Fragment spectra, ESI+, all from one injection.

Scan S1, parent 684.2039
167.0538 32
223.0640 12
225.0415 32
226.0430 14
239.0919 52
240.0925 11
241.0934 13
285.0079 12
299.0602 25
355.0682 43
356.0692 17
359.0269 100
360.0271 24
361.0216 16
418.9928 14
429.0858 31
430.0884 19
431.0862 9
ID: Reads as siloxane background ion. RT 643 s.

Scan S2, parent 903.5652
519.2386 14
520.2441 55 C29H34N3O6+
548.2780 13 C36H38NO4+
591.2596 19 C35H35N4O5+
592.2636 20
593.2715 25
605.2381 14 C35H33N4O6+
606.2749 30 C37H38N2O6+•
607.2783 13
609.2676 21 C35H37N4O6+
625.2675 25 C35H37N4O7+
626.2678 14
675.3145 50 C40H43N4O6+
676.3199 17
885.5503 43 C55H73N4O6+ (H2O lost)
886.5609 32 C55H74N4O6+•
901.5425 14
903.5635 100 C55H75N4O7+ (precursor)
ID: Likely formula C55H74N4O7 ([M+H]+, ion C55H75N4O7+). Likely class: Tetrapyrroles and derivatives. RT 632 s.

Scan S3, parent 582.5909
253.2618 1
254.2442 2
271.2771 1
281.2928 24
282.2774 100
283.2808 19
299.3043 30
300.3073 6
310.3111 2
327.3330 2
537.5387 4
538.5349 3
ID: Best ion formula, uncertain: C36H76N3O2+. This scan alone may not settle the call. RT 625 s.

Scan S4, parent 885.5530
533.2361 5
547.2329 23 C33H31N4O4+
548.2342 4
550.2523 5 C39H34O3+•
592.2702 13 C37H38NO6+
593.2711 11
606.2455 9 C35H34N4O6+•
607.2484 10
608.2593 17 C35H36N4O6+•
609.2690 11 C35H37N4O6+
610.2587 4
613.4738 11
615.4899 5
825.5303 9 C53H69N4O4+ (C2H4O2 lost)
826.5270 5 C54H70N2O5+•
839.4908 4
883.5187 5
885.5527 100 C55H73N4O6+ (precursor)
ID: Best ion formula, uncertain: C55H73N4O6+. Likely class: Tetrapyrroles and derivatives. RT 649 s.
Ranked candidates for C55H72N4O6 [M+H]+: 16% Pheophytin-b, C=Cc1c(C)c2cc3nc(c4c5[nH]c(cc6nc(cc1[nH]2)C(C=O)=C6CC)c(C)c5C(=O)C4C(=O)OC)C(CCC(=O)OCC=C(C)CCCC(C)CCCC(C)CCCC(C)C)C3C; 6% C=CC1=C(C)C2=NC1=CC1=NC(=C(CC)C1=CO)C=c1[nH]c3c(c1C)C(=O)C(C(=O)OC)C=3C1=NC(=C2)C(C)C1CCC(=O)OCC=C(C)CCCC(C)CCCC(C)CCCC(C)C; 5% C=CC1=C(CO)c2cc3[nH]c(cc4nc(c5c6[nH]c(cc1n2)c(C)c6C(O)=C5C(=O)OC)C(CCC(=O)OCC=C(C)CCCC(C)CCCC(C)CCCC(C)C)C4C)c(C)c3C=C; 4% CCC1=C(C)c2cc3[nH]c(cc4nc(c5c6[nH]c(cc1n2)c(C)c6C(O)=C5C(=O)OC)C(CCC(=O)OCC=C(C)CCCC(C)CCCC(C)CCCC(C)C)=C4C)c(C)c3C(C)=O; 4% C=CC1=C(C)c2cc3[nH]c(c4c5nc(cc6[nH]c(cc1n2)c(C=O)c6CC)C(C)=C5C(=O)C4C(=O)OC)C(CCC(=O)OCC=C(C)CCCC(C)CCCC(C)CCCC(C)C)C3C; 65% not listed

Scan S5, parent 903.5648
460.2271 18 C32H30NO2+
492.2504 17
519.2363 23
520.2433 52 C29H34N3O6+
521.2505 28 C31H37O7+
533.2513 14 C32H37O7+
575.2700 16
591.2708 22 C38H39O6+
592.2632 23
593.2712 21
605.2385 13 C35H33N4O6+
606.2789 26
607.2794 18 C37H39N2O6+
609.2728 14 C35H37N4O6+
625.2574 15
885.5531 43 C55H73N4O6+ (H2O lost)
886.5464 21
903.5617 100 C55H75N4O7+ (precursor)
ID: Likely formula C55H74N4O7 ([M+H]+, ion C55H75N4O7+). This scan alone may not settle the call. RT 633 s.

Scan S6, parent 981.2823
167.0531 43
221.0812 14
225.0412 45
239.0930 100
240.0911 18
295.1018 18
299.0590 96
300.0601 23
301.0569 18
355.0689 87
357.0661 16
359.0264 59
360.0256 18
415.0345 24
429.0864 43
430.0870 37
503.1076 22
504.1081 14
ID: Reads as siloxane background ion. RT 652 s.

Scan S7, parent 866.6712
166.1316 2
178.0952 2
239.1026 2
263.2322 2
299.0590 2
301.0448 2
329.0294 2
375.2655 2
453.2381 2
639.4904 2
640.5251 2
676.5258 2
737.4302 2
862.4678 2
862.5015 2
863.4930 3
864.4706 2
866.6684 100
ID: Best ion formula, uncertain: C48H93NNaO10+. Another ion of the same compound would help confirm this. RT 632 s.

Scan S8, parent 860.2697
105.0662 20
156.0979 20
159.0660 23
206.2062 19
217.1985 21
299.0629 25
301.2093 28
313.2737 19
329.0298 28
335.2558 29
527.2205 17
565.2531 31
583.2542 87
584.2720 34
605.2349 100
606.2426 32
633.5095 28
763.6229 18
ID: Formula: undetermined. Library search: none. RT 625 s.

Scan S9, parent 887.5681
353.2621 18
375.2509 8
533.2538 48 C33H33N4O3+
534.2487 10
579.2808 9
592.2651 31 C35H36N4O5+•
593.2724 100 C35H37N4O5+
594.2807 34 C35H38N4O5+•
595.2781 7
613.4783 72 C46H61+
614.4800 38
615.4872 10 C41H63N2O2+
839.5012 16
840.5027 11 C54H68N2O6+•
842.4892 7
869.5582 7 C55H73N4O5+ (H2O lost)
885.5486 16
887.5669 74 C55H75N4O6+ (precursor)
ID: Likely formula C55H74N4O6 ([M+H]+, ion C55H75N4O6+). Likely class: Tetrapyrroles and derivatives. This scan alone may not settle the call. RT 613 s.

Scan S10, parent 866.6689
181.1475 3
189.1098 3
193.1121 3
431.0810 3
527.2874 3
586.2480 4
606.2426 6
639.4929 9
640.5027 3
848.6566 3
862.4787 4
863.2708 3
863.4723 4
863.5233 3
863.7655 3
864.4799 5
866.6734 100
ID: The ion is C48H93NNaO10+. Another ion of the same compound would help confirm this. RT 634 s.

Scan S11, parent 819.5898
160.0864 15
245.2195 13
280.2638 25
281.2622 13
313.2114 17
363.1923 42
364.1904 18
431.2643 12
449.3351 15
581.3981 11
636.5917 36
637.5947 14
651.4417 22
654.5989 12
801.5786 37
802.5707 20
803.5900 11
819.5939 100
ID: Mass differences fit H2O to 801.5786. Small ions: 160.0864 C9H10N3+. Formula: undetermined. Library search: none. RT 596 s.

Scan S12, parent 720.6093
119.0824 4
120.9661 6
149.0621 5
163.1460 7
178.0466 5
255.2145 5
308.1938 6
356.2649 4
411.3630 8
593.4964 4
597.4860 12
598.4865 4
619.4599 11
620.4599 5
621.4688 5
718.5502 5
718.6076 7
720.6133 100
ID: Best ion formula, uncertain: C44H82NO6+. This scan alone may not settle the call. RT 636 s.

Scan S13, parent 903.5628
492.2470 12 C28H34N3O5+
493.2570 12
520.2451 52
521.2446 15 C33H33N2O4+
575.2639 18 C35H35N4O4+
591.2637 13 C37H37NO6+•
592.2640 14
594.2749 15 C36H38N2O6+•
606.2823 56 C38H40NO6+
607.2861 16
623.2512 11 C35H35N4O7+
675.3142 58 C40H43N4O6+
676.3336 17
703.3516 14 C42H47N4O6+
885.5559 24 C55H73N4O6+ (H2O lost)
886.5602 18 C55H74N4O6+•
887.5623 11
903.5630 100 C55H75N4O7+ (precursor)
ID: Likely formula C55H74N4O7 ([M+H]+, ion C55H75N4O7+). RT 630 s.

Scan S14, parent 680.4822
363.1695 3
383.1375 4
384.1481 2
403.3331 2
439.2026 28 C26H32O4P+
440.2033 9
495.2649 100 C30H40O4P+ (C12H27N lost)
496.2679 42
497.2748 9
551.3291 99 C34H48O4P+ (C8H19N lost)
552.3308 35
553.3383 8
607.3895 68 C38H56O4P+ (C4H11N lost)
608.3925 33
609.3981 6
663.4536 33 C42H64O4P+ (NH3 lost)
664.4617 14 C42H65O4P+•
665.4615 3
ID: Likely Tris(2,4-di-tert-butylphenyl)phosphate, CC(C)(C)c1ccc(OP(=O)(Oc2ccc(C(C)(C)C)cc2C(C)(C)C)Oc2ccc(C(C)(C)C)cc2C(C)(C)C)c(C(C)(C)C)c1 (C42H63O4P, [M+NH4]+). Likely class: Organic phosphoric acids and derivatives. RT 616 s.
Ranked candidates for C42H63O4P [M+NH4]+: 80% Tris(2,4-di-tert-butylphenyl)phosphate, CC(C)(C)c1ccc(OP(=O)(Oc2ccc(C(C)(C)C)cc2C(C)(C)C)Oc2ccc(C(C)(C)C)cc2C(C)(C)C)c(C(C)(C)C)c1; 20% not listed

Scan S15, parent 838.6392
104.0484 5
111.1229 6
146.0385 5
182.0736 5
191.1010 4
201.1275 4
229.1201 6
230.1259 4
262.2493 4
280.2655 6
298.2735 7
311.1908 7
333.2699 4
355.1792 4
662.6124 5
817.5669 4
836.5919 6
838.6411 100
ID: The ion is C46H89NNaO10+. Another ion of the same compound would help confirm this. RT 592 s.

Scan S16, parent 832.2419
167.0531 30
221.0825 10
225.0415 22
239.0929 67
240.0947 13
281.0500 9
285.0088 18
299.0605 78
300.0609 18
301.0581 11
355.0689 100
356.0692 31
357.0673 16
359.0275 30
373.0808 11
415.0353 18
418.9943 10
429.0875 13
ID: Reads as siloxane background ion. RT 627 s.

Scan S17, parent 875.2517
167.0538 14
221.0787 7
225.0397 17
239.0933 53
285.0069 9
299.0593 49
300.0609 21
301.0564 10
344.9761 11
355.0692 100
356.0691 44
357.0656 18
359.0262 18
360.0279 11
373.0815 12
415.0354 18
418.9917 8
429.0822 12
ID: Reads as siloxane background ion. RT 628 s.

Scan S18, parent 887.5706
353.2659 14 C16H37N2O6+
533.2622 16 C31H37N2O6+
549.2481 54 C33H33N4O4+
550.2540 17
579.2749 9 C37H39O6+
592.2618 31
593.2745 74 C35H37N4O5+
594.2808 29
595.2823 9
608.2634 34 C35H36N4O6+•
609.2723 100 C35H37N4O6+
610.2709 38
613.4824 43
614.4853 37 C46H62+•
839.4971 14
840.4959 9
885.5576 11
887.5662 69 C55H75N4O6+ (precursor)
ID: Best ion formula, uncertain: C55H75N4O6+. Likely class: Tetrapyrroles and derivatives. This scan alone may not settle the call. RT 621 s.

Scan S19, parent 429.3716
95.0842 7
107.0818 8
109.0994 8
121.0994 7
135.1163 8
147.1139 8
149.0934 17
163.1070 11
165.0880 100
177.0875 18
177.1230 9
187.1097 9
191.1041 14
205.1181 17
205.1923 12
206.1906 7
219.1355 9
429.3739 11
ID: The ion is C29H49O2+. Some main peaks are unassigned, so the spectrum may be mixed. RT 594 s.

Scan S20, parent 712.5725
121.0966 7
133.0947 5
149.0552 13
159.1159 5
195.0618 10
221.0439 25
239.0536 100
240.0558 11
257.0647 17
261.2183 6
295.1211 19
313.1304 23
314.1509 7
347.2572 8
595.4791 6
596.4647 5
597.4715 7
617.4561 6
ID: Small ions: 159.1159 C12H15+, 121.0966 C4H13N2O2+. Formula: undetermined. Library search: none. RT 592 s.

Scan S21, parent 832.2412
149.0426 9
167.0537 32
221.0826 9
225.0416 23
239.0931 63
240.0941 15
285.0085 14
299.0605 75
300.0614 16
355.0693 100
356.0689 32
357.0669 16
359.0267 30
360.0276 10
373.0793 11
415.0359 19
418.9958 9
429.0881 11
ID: Reads as siloxane background ion. RT 626 s.

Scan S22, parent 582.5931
255.2450 1
281.2923 16
282.2774 100 C18H36NO+
283.2809 17
284.2800 1
299.3037 26
300.3070 3
310.3062 1
537.5325 3
538.5314 1
580.5933 2
ID: [M+NH4]+ of C36H72N2O2; probably N-[2-(hexadecanoylamino)ethyl]octadecanamide, CCCCCCCCCCCCCCCCCC(=O)NCCNC(=O)CCCCCCCCCCCCCCC or a near isomer. RT 627 s.
Ranked candidates for C36H72N2O2 [M+NH4]+: 71% N-[2-(hexadecanoylamino)ethyl]octadecanamide, CCCCCCCCCCCCCCCCCC(=O)NCCNC(=O)CCCCCCCCCCCCCCC; 29% not listed

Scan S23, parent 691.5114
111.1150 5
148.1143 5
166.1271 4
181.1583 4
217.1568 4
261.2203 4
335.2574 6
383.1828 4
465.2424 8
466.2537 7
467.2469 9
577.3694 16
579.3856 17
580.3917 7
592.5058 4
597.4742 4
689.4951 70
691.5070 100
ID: Formula candidates: C39H72NaO8+, score 0.17. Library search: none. RT 598 s.

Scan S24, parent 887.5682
353.2740 8 C15H37N4O5+
375.2422 5 C25H31N2O+
533.2545 12 C33H33N4O3+
534.2625 6 C35H36NO4+
580.2919 4
592.2687 19 C37H38NO6+
593.2776 100 C35H37N4O5+
594.2783 23
595.2874 4
613.4801 39 C39H65O5+
614.4805 18
615.5063 4
839.5048 6
840.4983 8
869.5610 11 C55H73N4O5+ (H2O lost)
871.5851 4
885.5670 6
887.5720 12 C55H75N4O6+ (precursor)
ID: Best ion formula, uncertain: C55H75N4O6+. Likely class: Tetrapyrroles and derivatives. RT 620 s.

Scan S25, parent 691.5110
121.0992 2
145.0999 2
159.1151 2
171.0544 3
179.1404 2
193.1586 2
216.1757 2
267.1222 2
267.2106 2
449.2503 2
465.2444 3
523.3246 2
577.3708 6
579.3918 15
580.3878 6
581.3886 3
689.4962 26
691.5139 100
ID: Best ion formula, uncertain: C39H72NaO8+. RT 595 s.

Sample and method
Species: Atta texana
Mass spectrometer: maXis
Setting: fungus garden layer A
Extract: dichloromethane-methanol (2:1)
Method: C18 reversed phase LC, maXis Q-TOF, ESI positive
Material: fungus garden
Dataset: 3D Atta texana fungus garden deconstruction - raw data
Tags: Atta texana, Fungus-growing Atta texana
Repository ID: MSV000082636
